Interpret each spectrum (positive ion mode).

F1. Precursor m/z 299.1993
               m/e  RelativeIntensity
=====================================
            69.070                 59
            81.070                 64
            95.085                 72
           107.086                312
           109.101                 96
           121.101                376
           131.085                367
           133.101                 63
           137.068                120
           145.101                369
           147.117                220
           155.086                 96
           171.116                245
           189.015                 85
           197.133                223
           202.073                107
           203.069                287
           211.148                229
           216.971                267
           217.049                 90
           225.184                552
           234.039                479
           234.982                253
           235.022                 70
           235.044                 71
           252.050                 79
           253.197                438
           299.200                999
The ion is C20H27O2+. RT 5.2 min.

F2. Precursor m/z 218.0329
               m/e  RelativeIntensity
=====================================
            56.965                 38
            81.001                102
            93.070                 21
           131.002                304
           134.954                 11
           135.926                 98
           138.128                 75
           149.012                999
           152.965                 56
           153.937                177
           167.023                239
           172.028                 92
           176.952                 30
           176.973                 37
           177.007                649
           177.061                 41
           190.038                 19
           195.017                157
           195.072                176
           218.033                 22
Likely metal adduct ion. Estimated probability 0.84. RT 5.2 min.

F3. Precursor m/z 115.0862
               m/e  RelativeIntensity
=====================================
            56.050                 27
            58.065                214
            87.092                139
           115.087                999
Neutral losses: CO to 87.092. [M+H]+ of C5H10N2O; best candidate, uncertain: 1,3-Dimethyl-2-imidazolidinone, CN1CCN(C)C1=O. Estimated probability 0.68. RT 5.2 min.
Possible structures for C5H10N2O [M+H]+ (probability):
  1,3-Dimethyl-2-imidazolidinone, CN1CCN(C)C1=O, p=0.68
  1-methylpiperazin-2-one, CN1CCNCC1=O, p=0.07
  not listed, p=0.25

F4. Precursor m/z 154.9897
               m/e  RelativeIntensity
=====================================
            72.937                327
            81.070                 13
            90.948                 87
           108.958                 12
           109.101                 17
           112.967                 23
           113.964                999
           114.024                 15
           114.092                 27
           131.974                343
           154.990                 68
Likely inorganic or metal-containing ion. Estimated probability 0.80. RT 5.2 min.

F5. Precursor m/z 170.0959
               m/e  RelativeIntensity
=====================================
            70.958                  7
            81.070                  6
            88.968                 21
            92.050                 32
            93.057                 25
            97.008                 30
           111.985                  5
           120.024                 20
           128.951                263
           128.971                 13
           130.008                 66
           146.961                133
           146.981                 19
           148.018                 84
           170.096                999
Neutral losses: C6H6 to 92.050. Ion formula probably C12H12N+. RT 5.2 min.

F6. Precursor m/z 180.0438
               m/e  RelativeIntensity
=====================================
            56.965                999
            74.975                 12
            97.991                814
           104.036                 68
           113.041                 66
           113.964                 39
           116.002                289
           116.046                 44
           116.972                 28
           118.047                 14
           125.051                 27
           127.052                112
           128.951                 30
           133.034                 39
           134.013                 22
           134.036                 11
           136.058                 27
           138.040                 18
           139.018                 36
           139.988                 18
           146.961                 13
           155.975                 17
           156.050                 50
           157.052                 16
Likely calcium adduct ion: CaC6H10N3O+. Estimated probability 0.94. RT 5.2 min.

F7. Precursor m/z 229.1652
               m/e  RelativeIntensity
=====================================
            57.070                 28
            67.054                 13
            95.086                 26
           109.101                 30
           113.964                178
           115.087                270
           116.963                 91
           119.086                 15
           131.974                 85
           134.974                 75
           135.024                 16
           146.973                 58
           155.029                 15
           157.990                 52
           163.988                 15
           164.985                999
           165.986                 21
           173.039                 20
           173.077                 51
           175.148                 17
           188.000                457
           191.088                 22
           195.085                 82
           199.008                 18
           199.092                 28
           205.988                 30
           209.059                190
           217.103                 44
The ion is C10H21N4O2+. A better scan would help confirm this. Much of the strong signal is not assigned to this ion. RT 5.2 min.

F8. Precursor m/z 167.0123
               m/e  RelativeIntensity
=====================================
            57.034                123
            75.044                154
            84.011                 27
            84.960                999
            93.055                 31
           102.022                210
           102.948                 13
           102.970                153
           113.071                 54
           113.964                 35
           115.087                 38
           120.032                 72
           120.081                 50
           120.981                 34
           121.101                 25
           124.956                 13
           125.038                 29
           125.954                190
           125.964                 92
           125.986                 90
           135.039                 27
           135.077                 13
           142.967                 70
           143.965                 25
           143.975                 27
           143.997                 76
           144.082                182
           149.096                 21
Likely calcium adduct ion: CaC5H7N2O2+. Estimated probability 0.60. RT 5.3 min.

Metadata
Source: Nasua nasua
Instrument: Q Exactive
Preparation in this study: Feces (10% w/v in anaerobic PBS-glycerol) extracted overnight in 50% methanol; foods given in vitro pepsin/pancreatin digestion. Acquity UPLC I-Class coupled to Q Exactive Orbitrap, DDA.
Extract: 50% methanol
Method: LC-MS/MS, Q Exactive, DDA
Material: feces
Dataset: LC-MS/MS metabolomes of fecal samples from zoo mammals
